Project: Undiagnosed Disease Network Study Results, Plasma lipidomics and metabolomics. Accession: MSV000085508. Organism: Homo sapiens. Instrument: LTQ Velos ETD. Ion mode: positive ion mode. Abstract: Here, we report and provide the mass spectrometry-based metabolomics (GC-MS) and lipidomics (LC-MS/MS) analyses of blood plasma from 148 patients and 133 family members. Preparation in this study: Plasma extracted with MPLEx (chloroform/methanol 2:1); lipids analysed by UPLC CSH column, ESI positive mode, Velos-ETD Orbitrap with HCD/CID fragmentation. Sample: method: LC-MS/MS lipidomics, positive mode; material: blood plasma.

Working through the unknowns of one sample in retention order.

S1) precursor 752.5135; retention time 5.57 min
117.091 ... 25,
121.065 ... 204 (C8H9O+),
131.070 ... 111 (C6H11O3+),
133.086 ... 1000 (C6H13O3+),
147.080 ... 182 (C10H11O+),
149.096 ... 64 (C10H13O+),
163.111 ... 41 (C11H15O+),
165.091 ... 237 (C10H13O2+),
167.106 ... 37,
175.096 ... 70 (C8H15O4+),
177.112 ... 246 (C8H17O4+),
191.106 ... 65 (C12H15O2+),
193.122 ... 41 (C12H17O2+),
209.117 ... 80 (C12H17O3+),
211.133 ... 36,
221.138 ... 37,
231.174 ... 23,
233.190 ... 624 (C16H25O+),
235.132 ... 31,
247.205 ... 22,
259.205 ... 96 (C18H27O+),
275.237 ... 43 (C19H31O+),
277.216 ... 896 (C18H29O2+),
303.231 ... 33,
321.242 ... 64 (C20H33O3+)
Tentatively CC(C)(C)CC(C)(C)c1ccc(OCCOCCOCCOCCOCCOCCOCCOCCOCCOCCOCCOCCO)cc1 or a related isomer (C38H70O13, [M+NH4]+).
Chance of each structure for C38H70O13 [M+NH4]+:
42% CC(C)(C)CC(C)(C)c1ccc(OCCOCCOCCOCCOCCOCCOCCOCCOCCOCCOCCOCCO)cc1
17% CCCCCCCCc1ccc(OCCOCCOCCOCCOCCOCCOCCOCCOCCOCCOCCOCCO)cc1
41% not listed

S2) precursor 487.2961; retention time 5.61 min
319.109 ... 187 (C17H20O4P+),
375.171 ... 1000 (C21H28O4P+),
431.234 ... 147 (C25H36O4P+ (loss of C4H8))
[M+H]+ of C29H43O4P; best candidate, uncertain: CC(C)(C)c1cc2c(c(C(C)(C)C)c1)OP(=O)(O)Oc1c(cc(C(C)(C)C)cc1C(C)(C)C)C2. Class: Organic phosphoric acids and derivatives.
Chance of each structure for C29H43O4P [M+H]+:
54% CC(C)(C)c1cc2c(c(C(C)(C)C)c1)OP(=O)(O)Oc1c(cc(C(C)(C)C)cc1C(C)(C)C)C2
4% CC(C)(C)c1ccc2c(C(C)(C)C)c1Cc1c(C(C)(C)C)ccc(c1C(C)(C)C)OP(=O)(O)O2
4% COP1(=O)Oc2c(cc(C(C)(C)C)cc2C(C)(C)C)-c2cc(C(C)(C)C)cc(C(C)(C)C)c2O1
4% CC(C)(C)c1cc2c(c(C(C)(C)C)c1)Cc1c(cc(C(C)(C)C)cc1C(C)(C)C)OP(=O)(O)O2
34% not listed

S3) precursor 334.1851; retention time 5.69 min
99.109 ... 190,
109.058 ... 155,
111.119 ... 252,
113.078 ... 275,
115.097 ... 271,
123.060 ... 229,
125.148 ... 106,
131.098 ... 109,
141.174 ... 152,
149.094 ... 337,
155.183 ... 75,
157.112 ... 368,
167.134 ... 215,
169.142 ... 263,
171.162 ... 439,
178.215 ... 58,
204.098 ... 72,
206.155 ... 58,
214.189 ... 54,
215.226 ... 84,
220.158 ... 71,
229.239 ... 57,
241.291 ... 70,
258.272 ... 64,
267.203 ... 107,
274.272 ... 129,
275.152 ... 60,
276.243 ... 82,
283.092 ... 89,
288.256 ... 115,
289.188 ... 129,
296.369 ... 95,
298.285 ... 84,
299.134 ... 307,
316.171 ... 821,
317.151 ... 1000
Best ion formula, uncertain: C15H28NO7+.

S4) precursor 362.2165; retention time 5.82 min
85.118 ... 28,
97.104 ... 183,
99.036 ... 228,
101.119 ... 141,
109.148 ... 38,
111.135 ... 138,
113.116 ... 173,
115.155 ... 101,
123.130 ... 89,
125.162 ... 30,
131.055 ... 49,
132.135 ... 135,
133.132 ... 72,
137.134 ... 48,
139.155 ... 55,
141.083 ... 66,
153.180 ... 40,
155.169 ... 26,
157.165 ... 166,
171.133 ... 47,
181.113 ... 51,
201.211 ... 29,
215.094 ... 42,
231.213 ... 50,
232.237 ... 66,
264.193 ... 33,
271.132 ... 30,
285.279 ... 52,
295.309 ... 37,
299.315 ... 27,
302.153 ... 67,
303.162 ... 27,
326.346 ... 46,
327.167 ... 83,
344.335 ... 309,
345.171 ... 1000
The ion is C17H32NO7+. A better scan would help confirm this. Much of the strong signal is not assigned to this ion.

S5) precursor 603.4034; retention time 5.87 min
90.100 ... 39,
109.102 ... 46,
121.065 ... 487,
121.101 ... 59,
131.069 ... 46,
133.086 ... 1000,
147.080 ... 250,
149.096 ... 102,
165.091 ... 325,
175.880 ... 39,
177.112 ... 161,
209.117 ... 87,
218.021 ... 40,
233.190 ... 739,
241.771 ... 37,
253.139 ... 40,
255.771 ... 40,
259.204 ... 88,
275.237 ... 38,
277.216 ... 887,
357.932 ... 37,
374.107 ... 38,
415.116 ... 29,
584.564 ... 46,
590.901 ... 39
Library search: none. Candidate ion formulas, none certain: C39H55O5+, score 0.47. Fragments with one fitting formula: 165.091 C10H13O2+, 149.096 C10H13O+, 133.086 C6H13O3+, 121.101 C9H13+, 121.065 C8H9O+.

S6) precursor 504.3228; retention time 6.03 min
319.109 ... 69 (C17H20O4P+),
375.171 ... 1000 (C21H28O4P+),
431.234 ... 701 (C25H36O4P+ (loss of C4H11N)),
487.296 ... 210 (C29H44O4P+ (loss of NH3))
Best ion formula, uncertain: C29H47NO4P+.
Chance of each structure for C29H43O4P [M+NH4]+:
47% CC(C)(C)c1cc2c(c(C(C)(C)C)c1)OP(=O)(O)Oc1c(cc(C(C)(C)C)cc1C(C)(C)C)C2
53% not listed

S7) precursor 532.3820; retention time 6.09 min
121.065 ... 342 (C8H9O+),
131.070 ... 43 (C6H11O3+),
133.086 ... 1000,
147.080 ... 123 (C10H11O+),
149.096 ... 42 (C10H13O+),
163.111 ... 21,
165.091 ... 508 (C10H13O2+),
167.106 ... 30,
177.112 ... 289,
191.106 ... 57 (C12H15O2+),
209.117 ... 248 (C12H17O3+),
211.132 ... 32,
221.138 ... 43,
233.190 ... 439 (C16H25O+ from *CCOc1ccc(C(C)(C)CC(C)(C)C)cc1),
235.133 ... 23,
259.205 ... 46 (C18H27O+),
271.153 ... 34,
277.216 ... 871 (C18H29O2+ from *CCOCCOc1ccc(C(C)(C)CC(C)(C)C)cc1),
315.179 ... 71 (C16H27O6+),
321.242 ... 127,
359.206 ... 71 (C18H31O7+),
375.171 ... 554,
403.232 ... 363 (C20H35O8+ from *c1ccc(OCCOCCOCCOCCOCCOCCOCCO)cc1),
431.234 ... 489,
487.296 ... 177,
515.357 ... 128 (C28H51O8+ (loss of NH3))
[M+NH4]+ of C28H50O8, probably CC(C)(C)CC(C)(C)c1ccc(OCCOCCOCCOCCOCCOCCOCCO)cc1. Class: Benzene and substituted derivatives.
Chance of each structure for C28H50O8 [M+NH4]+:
73% CC(C)(C)CC(C)(C)c1ccc(OCCOCCOCCOCCOCCOCCOCCO)cc1
27% not listed

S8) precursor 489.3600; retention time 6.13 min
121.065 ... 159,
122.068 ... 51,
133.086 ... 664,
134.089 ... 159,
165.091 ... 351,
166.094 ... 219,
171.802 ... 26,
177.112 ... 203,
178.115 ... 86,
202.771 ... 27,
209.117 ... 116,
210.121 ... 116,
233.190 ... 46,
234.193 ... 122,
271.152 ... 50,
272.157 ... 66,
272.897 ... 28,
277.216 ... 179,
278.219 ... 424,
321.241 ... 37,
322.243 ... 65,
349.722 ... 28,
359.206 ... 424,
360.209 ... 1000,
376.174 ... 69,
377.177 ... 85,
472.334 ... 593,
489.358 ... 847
The ion is C26H50NO7+. What was isolated is the M+1 isotope of that ion.

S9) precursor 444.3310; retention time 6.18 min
121.065 ... 335 (C8H9O+),
133.086 ... 530,
147.080 ... 67 (C10H11O+),
165.091 ... 503 (C10H13O2+),
177.112 ... 93,
209.117 ... 245 (C12H17O3+),
227.127 ... 82 (C12H19O4+),
233.190 ... 180 (C16H25O+ from *CCOc1ccc(C(C)(C)CC(C)(C)C)cc1),
271.154 ... 61 (C14H23O5+),
277.216 ... 314,
315.180 ... 1000 (C16H27O6+ from *c1ccc(OCCOCCOCCOCCOCCO)cc1),
321.242 ... 32,
427.304 ... 114 (C24H43O6+ (loss of NH3))
[M+NH4]+ of C24H42O6, probably CC(C)(C)CC(C)(C)c1ccc(OCCOCCOCCOCCOCCO)cc1. Class: Benzene and substituted derivatives.
Chance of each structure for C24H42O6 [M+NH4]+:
71% CC(C)(C)CC(C)(C)c1ccc(OCCOCCOCCOCCOCCO)cc1
4% CCCCCC(C)(C)c1ccc(OCCOCCOCCOCCOCCO)cc1
25% not listed

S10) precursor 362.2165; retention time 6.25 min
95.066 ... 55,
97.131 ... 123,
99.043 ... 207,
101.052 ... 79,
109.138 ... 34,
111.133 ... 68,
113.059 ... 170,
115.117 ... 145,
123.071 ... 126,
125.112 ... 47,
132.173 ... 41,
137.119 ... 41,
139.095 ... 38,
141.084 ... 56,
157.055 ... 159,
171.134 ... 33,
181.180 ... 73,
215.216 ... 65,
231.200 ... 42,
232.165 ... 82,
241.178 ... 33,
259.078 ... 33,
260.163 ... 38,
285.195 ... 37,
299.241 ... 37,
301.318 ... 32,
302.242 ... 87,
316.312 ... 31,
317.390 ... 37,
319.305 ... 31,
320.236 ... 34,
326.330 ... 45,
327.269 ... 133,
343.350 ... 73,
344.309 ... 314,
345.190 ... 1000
The ion is C17H32NO7+. A better scan would help confirm this.

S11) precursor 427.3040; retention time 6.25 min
93.069 ... 36,
119.049 ... 22,
121.065 ... 1000 (C8H9O+),
133.086 ... 796,
139.112 ... 27,
147.080 ... 187 (C10H11O+),
149.096 ... 33,
163.111 ... 21,
165.091 ... 886 (C10H13O2+),
177.112 ... 117,
185.117 ... 89 (C10H17O3+),
203.128 ... 31,
209.117 ... 297 (C12H17O3+),
227.127 ... 72 (C12H19O4+),
233.190 ... 434 (C16H25O+),
271.153 ... 64 (C14H23O5+),
277.216 ... 486 (C18H29O2+),
315.179 ... 452 (C16H27O6+)
[M+H]+ of C24H42O6; best candidate, uncertain: CC(C)(C)CC(C)(C)c1ccc(OCCOCCOCCOCCOCCO)cc1. Class: Benzene and substituted derivatives.
Chance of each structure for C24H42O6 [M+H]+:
69% CC(C)(C)CC(C)(C)c1ccc(OCCOCCOCCOCCOCCO)cc1
4% CCCCCC(C)(C)c1ccc(OCCOCCOCCOCCOCCO)cc1
27% not listed

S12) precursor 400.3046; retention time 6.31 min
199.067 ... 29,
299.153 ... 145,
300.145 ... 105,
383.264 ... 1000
The ion is C22H42NO5+. A better scan would help confirm this.

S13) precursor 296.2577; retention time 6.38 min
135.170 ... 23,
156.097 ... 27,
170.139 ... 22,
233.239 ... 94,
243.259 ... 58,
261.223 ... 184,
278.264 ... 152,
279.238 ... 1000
Best ion formula, uncertain: C18H34NO2+. A better scan would help confirm this. Much of the strong signal is not assigned to this ion.

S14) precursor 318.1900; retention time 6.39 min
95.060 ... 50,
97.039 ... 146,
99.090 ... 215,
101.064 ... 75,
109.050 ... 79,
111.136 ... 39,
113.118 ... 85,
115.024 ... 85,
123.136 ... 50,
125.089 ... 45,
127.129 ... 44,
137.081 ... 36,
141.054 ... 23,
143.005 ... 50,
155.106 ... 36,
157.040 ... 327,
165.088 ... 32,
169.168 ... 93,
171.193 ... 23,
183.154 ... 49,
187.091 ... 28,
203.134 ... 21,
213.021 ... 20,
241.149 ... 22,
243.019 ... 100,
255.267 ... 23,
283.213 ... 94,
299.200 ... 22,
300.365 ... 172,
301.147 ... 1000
The ion is C15H28NO6+. A better scan would help confirm this. Much of the strong signal is not assigned to this ion.

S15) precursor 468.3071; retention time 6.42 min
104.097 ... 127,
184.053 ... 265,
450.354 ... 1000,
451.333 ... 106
Best ion formula, uncertain: C22H47NO7P+. Much of the strong signal is not assigned to this ion.
